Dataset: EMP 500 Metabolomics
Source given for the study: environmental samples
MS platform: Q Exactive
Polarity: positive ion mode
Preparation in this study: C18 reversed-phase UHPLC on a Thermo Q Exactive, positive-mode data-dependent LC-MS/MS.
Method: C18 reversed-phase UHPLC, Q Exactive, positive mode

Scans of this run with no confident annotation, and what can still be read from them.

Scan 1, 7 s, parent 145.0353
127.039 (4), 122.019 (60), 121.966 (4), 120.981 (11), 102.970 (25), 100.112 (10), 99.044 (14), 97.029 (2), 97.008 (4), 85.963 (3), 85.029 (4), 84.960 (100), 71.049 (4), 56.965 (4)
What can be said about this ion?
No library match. No confident formula. Fragments with one fitting formula: 99.044 C5H7O2+.

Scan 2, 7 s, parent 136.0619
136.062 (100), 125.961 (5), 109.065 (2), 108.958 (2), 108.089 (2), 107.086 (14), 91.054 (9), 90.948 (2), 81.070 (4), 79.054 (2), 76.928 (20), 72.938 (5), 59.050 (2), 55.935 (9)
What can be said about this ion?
Ion formula C5H6N5+; adduct and structure open. A better scan would help confirm this.

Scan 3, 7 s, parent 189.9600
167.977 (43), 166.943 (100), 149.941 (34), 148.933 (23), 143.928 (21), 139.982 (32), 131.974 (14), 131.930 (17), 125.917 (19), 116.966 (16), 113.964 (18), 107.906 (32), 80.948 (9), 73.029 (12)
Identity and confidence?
Reads as inorganic or metal-containing ion. Estimated probability 0.80.

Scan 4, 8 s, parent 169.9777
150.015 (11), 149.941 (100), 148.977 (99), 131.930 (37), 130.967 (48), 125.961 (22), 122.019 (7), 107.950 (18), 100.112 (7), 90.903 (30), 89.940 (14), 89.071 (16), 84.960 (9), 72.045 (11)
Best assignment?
Reads as inorganic or metal-containing ion. Estimated probability 0.80.

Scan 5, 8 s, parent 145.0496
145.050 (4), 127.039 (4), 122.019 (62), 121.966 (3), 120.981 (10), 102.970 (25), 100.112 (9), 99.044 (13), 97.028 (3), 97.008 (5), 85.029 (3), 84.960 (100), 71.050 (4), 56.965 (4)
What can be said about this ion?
Tentative composition C6H9O4+. Some main peaks are unassigned, so the spectrum may be mixed.

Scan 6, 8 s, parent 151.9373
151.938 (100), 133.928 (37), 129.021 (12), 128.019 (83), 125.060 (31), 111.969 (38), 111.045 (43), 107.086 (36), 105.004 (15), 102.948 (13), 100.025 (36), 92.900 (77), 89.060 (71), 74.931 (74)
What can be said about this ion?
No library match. No confident formula. Neutral losses: H2O to 133.928.

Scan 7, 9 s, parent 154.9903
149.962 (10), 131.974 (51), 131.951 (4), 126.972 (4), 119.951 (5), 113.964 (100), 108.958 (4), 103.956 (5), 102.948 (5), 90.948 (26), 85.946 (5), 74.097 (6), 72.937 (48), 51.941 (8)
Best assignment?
Reads as inorganic or metal-containing ion. Estimated probability 0.80.

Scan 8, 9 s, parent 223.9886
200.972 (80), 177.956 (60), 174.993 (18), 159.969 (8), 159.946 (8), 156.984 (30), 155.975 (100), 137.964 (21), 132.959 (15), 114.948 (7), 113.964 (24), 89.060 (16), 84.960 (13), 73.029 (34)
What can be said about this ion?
Reads as inorganic or metal-containing ion. Estimated probability 0.80.

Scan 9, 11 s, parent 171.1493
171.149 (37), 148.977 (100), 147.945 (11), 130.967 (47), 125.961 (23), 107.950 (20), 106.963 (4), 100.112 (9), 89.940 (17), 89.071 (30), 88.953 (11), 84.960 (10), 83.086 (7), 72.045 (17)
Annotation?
Tentative composition C9H19N2O+. Some main peaks are unassigned, so the spectrum may be mixed.

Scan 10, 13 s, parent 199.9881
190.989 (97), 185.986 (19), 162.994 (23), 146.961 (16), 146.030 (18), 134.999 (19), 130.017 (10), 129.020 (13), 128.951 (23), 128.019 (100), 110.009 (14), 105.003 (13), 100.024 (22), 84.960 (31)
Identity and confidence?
Reads as inorganic or metal-containing ion. A better scan would help confirm this. Estimated probability 0.78.

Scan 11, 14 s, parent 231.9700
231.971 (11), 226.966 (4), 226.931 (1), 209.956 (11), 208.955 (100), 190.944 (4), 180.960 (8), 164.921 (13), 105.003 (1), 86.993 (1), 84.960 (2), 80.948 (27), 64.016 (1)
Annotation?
Reads as inorganic or metal-containing ion. Estimated probability 0.80.

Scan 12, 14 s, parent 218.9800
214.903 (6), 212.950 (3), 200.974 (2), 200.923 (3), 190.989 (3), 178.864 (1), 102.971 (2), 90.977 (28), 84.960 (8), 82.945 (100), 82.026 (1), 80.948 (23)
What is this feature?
Reads as inorganic or metal-containing ion. Estimated probability 0.80.

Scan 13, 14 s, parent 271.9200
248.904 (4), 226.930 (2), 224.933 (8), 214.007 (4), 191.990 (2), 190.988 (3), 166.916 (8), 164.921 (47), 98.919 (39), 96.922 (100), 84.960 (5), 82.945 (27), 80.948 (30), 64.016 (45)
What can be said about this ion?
Reads as inorganic or metal-containing ion. Estimated probability 0.80.

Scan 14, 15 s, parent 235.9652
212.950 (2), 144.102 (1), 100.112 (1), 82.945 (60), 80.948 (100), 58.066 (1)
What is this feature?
Reads as inorganic or metal-containing ion. Estimated probability 0.80.

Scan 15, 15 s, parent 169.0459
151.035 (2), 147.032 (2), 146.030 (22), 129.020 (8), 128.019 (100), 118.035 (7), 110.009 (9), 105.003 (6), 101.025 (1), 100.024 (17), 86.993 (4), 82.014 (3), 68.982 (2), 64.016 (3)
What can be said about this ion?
Reads as magnesium adduct ion (MgC5H9N2O3+). Estimated probability 0.93.

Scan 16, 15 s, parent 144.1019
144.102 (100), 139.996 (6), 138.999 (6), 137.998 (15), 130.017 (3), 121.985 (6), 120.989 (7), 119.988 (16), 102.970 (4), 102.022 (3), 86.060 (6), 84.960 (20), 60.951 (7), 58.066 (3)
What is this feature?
Tentative composition C7H14NO2+.

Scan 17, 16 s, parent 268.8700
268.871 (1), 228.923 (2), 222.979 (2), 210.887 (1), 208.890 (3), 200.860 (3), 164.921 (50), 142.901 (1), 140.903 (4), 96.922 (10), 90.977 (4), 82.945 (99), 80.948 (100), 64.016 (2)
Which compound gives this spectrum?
Reads as inorganic or metal-containing ion. Estimated probability 0.80.

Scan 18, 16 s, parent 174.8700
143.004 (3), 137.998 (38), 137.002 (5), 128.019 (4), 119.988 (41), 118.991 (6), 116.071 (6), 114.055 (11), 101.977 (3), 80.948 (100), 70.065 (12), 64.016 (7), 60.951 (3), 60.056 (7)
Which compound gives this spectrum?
Reads as inorganic or metal-containing ion. Estimated probability 0.80.

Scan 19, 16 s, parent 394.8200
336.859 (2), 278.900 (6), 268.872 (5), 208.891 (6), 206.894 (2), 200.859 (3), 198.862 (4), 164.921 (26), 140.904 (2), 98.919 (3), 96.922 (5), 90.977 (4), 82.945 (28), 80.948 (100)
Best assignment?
Reads as inorganic or metal-containing ion. Estimated probability 0.80.

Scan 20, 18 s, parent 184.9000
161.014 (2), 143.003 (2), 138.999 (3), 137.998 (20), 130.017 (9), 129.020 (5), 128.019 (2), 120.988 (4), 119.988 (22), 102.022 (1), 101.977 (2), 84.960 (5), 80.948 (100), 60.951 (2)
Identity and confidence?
Reads as inorganic or metal-containing ion. A better scan would help confirm this. Estimated probability 0.70.

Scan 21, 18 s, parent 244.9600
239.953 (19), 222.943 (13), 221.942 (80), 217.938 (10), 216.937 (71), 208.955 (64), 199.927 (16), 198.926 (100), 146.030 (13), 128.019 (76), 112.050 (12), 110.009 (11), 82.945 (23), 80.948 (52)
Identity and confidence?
Reads as inorganic or metal-containing ion. Estimated probability 0.80.

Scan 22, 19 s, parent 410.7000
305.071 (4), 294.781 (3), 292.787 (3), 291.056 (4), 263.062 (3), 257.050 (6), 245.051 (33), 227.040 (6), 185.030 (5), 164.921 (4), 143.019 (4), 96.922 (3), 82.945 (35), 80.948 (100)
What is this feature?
Reads as inorganic or metal-containing ion. Estimated probability 0.80.

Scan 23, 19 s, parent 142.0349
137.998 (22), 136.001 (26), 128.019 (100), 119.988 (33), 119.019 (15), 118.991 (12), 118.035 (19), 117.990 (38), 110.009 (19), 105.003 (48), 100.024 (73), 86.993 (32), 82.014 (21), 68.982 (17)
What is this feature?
Reads as magnesium adduct ion (MgC4H8NO3+). Estimated probability 0.70.

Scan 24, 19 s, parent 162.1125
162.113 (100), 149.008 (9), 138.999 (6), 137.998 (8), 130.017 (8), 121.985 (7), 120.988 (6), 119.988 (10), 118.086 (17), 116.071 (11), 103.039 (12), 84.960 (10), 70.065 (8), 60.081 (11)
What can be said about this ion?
Ion formula C7H16NO3+; adduct and structure open.

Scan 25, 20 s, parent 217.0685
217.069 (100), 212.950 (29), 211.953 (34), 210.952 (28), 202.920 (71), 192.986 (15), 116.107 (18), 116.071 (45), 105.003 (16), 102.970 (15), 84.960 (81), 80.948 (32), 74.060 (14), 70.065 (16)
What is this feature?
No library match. No confident formula. Fragments with one fitting formula: 74.060 C3H8NO+, 70.065 C4H8N+. Possible markers: 70.065 (proline immonium).

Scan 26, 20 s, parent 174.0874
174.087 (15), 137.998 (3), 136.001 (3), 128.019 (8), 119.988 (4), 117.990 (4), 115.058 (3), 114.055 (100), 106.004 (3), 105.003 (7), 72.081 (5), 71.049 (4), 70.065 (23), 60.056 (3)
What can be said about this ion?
Ion C6H12N3O3+, likely [M+H]+ of C6H11N3O3; structure open. A better scan would help confirm this. Estimated probability 0.81.
Assigned peaks: m/z 70.065 C4H8N+ | m/z 72.081 C4H10N+ | m/z 114.055 C5H8NO2+ (CH4N2O lost) | m/z 174.087 C6H12N3O3+ precursor
Chance of each structure for C6H11N3O3 [M+H]+: 2-oxoarginine, N=C(N)NCCCC(=O)C(=O)O: 0.43 | other: 0.57

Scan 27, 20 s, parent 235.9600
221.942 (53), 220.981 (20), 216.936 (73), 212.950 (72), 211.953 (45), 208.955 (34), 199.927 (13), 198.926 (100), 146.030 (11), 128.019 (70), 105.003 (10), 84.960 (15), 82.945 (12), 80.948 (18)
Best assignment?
Reads as inorganic or metal-containing ion. Estimated probability 0.80.

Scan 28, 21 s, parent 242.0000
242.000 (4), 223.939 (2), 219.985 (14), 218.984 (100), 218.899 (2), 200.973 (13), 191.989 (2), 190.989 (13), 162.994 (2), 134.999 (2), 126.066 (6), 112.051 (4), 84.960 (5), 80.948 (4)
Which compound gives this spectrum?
Reads as inorganic or metal-containing ion. Estimated probability 0.80.

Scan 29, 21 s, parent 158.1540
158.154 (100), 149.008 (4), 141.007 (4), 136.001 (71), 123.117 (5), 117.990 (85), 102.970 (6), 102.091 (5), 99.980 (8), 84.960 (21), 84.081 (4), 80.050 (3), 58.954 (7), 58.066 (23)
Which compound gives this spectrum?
Tentative composition C9H20NO+. Some main peaks are unassigned, so the spectrum may be mixed.
